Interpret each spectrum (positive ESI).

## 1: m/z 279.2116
81.0700 8 C6H9+
85.0285 5
93.0699 7 C7H9+
95.0857 8 C7H11+
105.0699 8 C8H9+
107.0857 7 C8H11+
109.0649 14
119.0856 8 C9H11+
121.1011 7 C9H13+
125.0962 9
127.1120 5
131.0858 5 C10H11+
133.1012 6 C10H13+
145.1013 9 C11H13+
147.1169 8 C11H15+
149.0235 6
155.0858 6 C12H11+
157.1013 8 C12H13+
159.1169 6 C12H15+
169.1014 10 C13H13+
171.1169 6 C13H15+
183.1169 8 C14H15+ (C7H12 lost)
197.1326 6 C15H17+ (C6H10 lost)
209.1327 8 C16H17+ (C5H10 lost)
223.1484 17 C17H19+ (C4H8 lost)
237.1642 6 C18H21+ (C3H6 lost)
261.1483 7
279.2104 100 C21H27+ (precursor)
ID: Ion formula probably C21H27+. This ion alone may not settle the call. (p = 0.86). It comes off at 155 s.

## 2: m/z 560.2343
81.0701 13 C6H9+
89.0598 26 C4H9O2+
93.0698 9 C7H9+
95.0856 12 C7H11+
107.0856 12 C8H11+
109.1013 9 C8H13+
121.1010 10 C9H13+
126.0219 100 C2H8NO3S+
133.0859 14 C6H13O3+
133.1009 13 C10H13+
135.1167 9 C10H15+
145.1011 10 C11H13+
147.1168 12 C11H15+
157.1010 8 C12H13+
159.1169 31 C12H15+
161.1324 9 C12H17+
199.1481 19 C15H19+
208.0640 18 C7H14NO4S+
209.1327 34 C16H17+
211.1478 9 C16H19+
213.1636 11 C16H21+
227.1433 28 C16H19O+
319.2420 31 C24H31+
320.2449 8
337.2522 45 C24H33O+
338.2559 10
462.2673 32 C26H40NO4S+ (H2O4S lost)
463.2689 11
ID: Ion formula probably C26H42NO8S2+. (p = 0.52). It comes off at 153 s.

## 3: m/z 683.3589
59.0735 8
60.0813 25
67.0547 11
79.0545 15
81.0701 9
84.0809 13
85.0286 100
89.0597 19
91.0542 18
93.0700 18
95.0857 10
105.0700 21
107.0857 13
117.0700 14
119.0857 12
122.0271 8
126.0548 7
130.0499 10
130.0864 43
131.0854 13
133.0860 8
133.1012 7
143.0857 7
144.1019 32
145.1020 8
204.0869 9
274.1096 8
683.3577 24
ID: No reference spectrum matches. No confident formula. By mass alone: 145.1020 C11H13+, 143.0857 C11H11+, 133.1012 C10H13+, 131.0854 C10H11+, 130.0499 C5H8NO3+, 119.0857 C9H11+, 117.0700 C9H9+, 107.0857 C8H11+, 105.0700 C8H9+, 95.0857 C7H11+, 93.0700 C7H9+, 91.0542 C7H7+, 89.0597 C4H9O2+, 85.0286 C4H5O2+, 84.0809 C5H10N+, 81.0701 C6H9+, 79.0545 C6H7+, 67.0547 C5H7+, 60.0813 C3H10N+. Commonly read as 91.0542 (benzyl or tropylium), 89.0597 (polyethylene glycol unit), 85.0286 (the acylcarnitine marker), though other structures fit. It comes off at 157 s.

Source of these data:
Species: Homo sapiens
Acquired on: Q Exactive
Study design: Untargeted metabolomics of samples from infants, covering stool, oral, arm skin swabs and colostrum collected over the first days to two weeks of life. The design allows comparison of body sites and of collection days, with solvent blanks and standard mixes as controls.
This injection: extract: ethanol-water (9:1); time: day 14; method: C18 reverse phase, positive ESI, Q Exactive; material: feces
